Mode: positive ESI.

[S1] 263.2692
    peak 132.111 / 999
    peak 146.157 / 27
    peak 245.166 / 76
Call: Best ion formula, uncertain: C14H35N2O2+. This scan alone may not settle the call. Some main peaks are unassigned, so the spectrum may be mixed. Eluted at 24.6 min.

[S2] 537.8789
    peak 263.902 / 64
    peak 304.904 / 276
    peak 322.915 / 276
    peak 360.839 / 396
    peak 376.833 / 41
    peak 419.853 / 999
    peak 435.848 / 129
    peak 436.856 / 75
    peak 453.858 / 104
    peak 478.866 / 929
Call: Likely inorganic or metal-containing ion. Confidence 0.80. Eluted at 24.6 min.

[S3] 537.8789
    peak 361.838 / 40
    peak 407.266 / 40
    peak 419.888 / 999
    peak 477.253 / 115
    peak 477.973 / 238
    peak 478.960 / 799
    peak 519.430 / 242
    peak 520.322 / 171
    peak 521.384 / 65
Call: Likely inorganic or metal-containing ion. Confidence 0.80. Eluted at 24.6 min.

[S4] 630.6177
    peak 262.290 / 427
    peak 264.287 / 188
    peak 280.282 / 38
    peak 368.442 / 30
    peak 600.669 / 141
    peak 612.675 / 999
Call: Composition C42H80NO2+; not identified further. This scan alone may not settle the call. Some main peaks are unassigned, so the spectrum may be mixed. Eluted at 24.6 min.

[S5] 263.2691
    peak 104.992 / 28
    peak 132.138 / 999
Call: Best ion formula, uncertain: C14H35N2O2+. Confidence 0.74. Eluted at 24.7 min.

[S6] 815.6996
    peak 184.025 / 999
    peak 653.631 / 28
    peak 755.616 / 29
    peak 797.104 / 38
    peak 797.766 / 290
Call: Tentatively the lipid SM 42:1;O2 (C47H95N2O6P, [M+H]+). Confidence 0.51. Eluted at 24.8 min.

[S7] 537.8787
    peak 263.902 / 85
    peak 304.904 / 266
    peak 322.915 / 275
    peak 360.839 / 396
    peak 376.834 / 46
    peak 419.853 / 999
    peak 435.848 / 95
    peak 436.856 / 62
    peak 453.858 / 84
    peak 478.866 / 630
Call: Likely inorganic or metal-containing ion. Confidence 0.80. Eluted at 24.8 min.

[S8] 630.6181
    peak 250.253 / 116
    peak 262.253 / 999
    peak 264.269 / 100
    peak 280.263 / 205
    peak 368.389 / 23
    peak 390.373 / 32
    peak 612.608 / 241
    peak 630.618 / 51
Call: Neutral losses: H2O to 612.608. Tentatively the lipid Cer 42:2;O2 (C42H81NO3, [M+H-H2O]+). Confidence 0.64. Eluted at 24.8 min.

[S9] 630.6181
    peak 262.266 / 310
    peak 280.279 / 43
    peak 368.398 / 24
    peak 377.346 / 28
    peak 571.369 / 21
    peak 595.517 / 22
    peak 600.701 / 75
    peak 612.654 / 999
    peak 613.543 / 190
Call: Likely inorganic or metal-containing ion. This scan alone may not settle the call. Confidence 0.78. Eluted at 24.8 min.

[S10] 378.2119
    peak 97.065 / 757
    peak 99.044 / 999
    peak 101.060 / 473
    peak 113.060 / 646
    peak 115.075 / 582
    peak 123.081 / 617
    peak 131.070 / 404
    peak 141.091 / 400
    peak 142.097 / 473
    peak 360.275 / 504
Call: Best ion formula, uncertain: C17H32NO8+. The call may need more than this one scan. Confidence 0.62. Eluted at 24.9 min.

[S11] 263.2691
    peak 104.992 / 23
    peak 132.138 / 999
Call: Best ion formula, uncertain: C14H35N2O2+. Confidence 0.74. Eluted at 24.9 min.

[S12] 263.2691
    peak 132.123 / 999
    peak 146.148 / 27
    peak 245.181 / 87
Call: Best ion formula, uncertain: C14H35N2O2+. This scan alone may not settle the call. Some main peaks are unassigned, so the spectrum may be mixed. Eluted at 24.9 min.

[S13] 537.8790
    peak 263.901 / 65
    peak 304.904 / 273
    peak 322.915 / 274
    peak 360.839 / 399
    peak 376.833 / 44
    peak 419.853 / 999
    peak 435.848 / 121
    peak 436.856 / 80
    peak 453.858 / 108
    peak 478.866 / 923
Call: Likely inorganic or metal-containing ion. Confidence 0.80. Eluted at 24.9 min.

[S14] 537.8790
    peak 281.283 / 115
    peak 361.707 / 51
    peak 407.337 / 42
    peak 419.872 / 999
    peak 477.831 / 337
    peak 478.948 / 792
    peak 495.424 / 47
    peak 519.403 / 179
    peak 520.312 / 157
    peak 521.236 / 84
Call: Likely inorganic or metal-containing ion. This scan alone may not settle the call. Confidence 0.74. Eluted at 24.9 min.

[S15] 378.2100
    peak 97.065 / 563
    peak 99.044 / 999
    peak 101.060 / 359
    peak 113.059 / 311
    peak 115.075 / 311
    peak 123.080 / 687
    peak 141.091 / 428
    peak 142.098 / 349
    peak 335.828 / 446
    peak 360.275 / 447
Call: Low-mass fragments fit 141.091 C8H13O2+, 101.060 C5H9O2+, 99.044 C5H7O2+, 97.065 C6H9O+. No formula scored well. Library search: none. Eluted at 25.1 min.

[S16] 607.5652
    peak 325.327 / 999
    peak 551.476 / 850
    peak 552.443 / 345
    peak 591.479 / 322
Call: Composition C39H75O4+; not identified further. This scan alone may not settle the call. Eluted at 25.1 min.

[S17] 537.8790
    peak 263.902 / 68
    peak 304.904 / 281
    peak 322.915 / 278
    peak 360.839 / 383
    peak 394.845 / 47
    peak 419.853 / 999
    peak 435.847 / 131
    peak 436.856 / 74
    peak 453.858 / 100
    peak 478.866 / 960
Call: Likely inorganic or metal-containing ion. Confidence 0.80. Eluted at 25.2 min.

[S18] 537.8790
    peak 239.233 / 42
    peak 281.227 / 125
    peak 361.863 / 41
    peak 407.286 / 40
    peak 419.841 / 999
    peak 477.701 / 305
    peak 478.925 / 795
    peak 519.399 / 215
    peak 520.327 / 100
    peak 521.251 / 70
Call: Likely inorganic or metal-containing ion. This scan alone may not settle the call. Confidence 0.78. Eluted at 25.2 min.

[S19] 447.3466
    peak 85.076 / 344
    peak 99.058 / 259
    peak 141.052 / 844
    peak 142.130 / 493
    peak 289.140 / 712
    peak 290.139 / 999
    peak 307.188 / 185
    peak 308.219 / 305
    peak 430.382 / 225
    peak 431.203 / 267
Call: Best ion formula, uncertain: C28H47O4+. This scan alone may not settle the call. Some main peaks are unassigned, so the spectrum may be mixed. Eluted at 25.3 min.

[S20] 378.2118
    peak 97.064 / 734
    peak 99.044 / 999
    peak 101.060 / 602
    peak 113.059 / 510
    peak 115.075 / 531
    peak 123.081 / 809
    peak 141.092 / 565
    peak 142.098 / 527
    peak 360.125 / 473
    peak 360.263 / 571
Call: Best ion formula, uncertain: C17H32NO8+. This scan alone may not settle the call. Confidence 0.70. Eluted at 25.3 min.
Candidates for C17H28O8 [M+NH4]+, with the chance of each: CC(=O)OCC1OC(OCCCCC(=O)O)C(C)C(C)C1OC(C)=O (0.18); CCCC(=O)OCC1OC(OC)C(OC(=O)CCC(=O)O)C(C)C1C (0.03); CC(=O)OCC1OC(OCCCCC(=O)O)C(OC(C)=O)C(C)C1C (0.03); not listed (0.76)

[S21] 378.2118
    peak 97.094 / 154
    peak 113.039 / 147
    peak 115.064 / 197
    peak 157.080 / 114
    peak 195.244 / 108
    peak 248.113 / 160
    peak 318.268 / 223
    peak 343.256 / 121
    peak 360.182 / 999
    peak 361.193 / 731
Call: Best ion formula, uncertain: C17H32NO8+. This scan alone may not settle the call. Eluted at 25.3 min.

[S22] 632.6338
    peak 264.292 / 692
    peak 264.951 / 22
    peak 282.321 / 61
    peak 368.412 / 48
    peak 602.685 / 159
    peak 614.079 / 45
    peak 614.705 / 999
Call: Best ion formula, uncertain: C42H82NO2+. This scan alone may not settle the call. Some main peaks are unassigned, so the spectrum may be mixed. Eluted at 25.3 min.

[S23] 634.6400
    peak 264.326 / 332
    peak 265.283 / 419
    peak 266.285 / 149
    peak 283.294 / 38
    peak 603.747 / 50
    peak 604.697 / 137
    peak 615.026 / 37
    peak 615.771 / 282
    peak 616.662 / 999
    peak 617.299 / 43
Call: Best ion formula, uncertain: C42H82NO2+. The selected precursor is its M+2 isotope peak. Eluted at 25.4 min.

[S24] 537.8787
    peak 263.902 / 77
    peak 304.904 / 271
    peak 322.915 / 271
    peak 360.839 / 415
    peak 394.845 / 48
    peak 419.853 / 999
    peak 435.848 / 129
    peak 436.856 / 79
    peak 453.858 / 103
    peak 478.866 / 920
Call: Likely inorganic or metal-containing ion. Confidence 0.80. Eluted at 25.4 min.

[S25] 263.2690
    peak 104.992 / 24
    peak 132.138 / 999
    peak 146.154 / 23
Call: Best ion formula, uncertain: C14H35N2O2+. Confidence 0.74. Eluted at 25.4 min.

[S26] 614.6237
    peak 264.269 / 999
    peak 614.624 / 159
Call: Tentatively the lipid Cer 42:1;O2 (C42H83NO3, [M+H-2H2O]+). Confidence 0.59. Eluted at 25.4 min.

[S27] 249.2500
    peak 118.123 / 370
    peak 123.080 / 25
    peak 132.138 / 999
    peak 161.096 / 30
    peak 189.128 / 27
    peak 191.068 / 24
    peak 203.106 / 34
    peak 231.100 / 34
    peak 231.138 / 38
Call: No formula scored well. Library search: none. Eluted at 25.5 min.

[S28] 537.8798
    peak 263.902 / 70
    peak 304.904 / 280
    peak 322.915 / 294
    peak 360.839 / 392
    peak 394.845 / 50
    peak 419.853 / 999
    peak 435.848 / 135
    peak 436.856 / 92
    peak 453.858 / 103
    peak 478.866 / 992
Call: Likely inorganic or metal-containing ion. Confidence 0.80. Eluted at 25.6 min.

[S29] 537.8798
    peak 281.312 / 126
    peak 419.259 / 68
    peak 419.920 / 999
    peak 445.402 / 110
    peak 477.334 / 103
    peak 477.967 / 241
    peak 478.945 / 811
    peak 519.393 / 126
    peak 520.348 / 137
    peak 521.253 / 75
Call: Likely inorganic or metal-containing ion. Confidence 0.80. Eluted at 25.6 min.

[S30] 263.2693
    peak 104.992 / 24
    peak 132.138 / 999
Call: Best ion formula, uncertain: C14H35N2O2+. Confidence 0.74. Eluted at 25.6 min.

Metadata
Species: Homo sapiens
Instrument: LTQ Velos ETD
Clinical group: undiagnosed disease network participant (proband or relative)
Material: blood plasma
Method: LC-MS/MS lipidomics, positive mode
Study: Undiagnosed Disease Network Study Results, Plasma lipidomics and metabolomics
